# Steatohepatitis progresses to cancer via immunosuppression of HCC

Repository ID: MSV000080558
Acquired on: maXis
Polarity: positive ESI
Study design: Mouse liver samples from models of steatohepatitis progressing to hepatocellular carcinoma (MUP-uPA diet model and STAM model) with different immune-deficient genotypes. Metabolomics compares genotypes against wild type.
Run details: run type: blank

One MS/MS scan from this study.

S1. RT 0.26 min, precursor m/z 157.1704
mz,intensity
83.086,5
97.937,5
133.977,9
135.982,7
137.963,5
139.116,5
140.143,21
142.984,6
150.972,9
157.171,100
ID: Neutral losses: NH3 to 140.143. Low-mass fragments fit 140.143 C9H18N+, 83.086 C6H11+. Formula: undetermined. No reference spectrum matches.
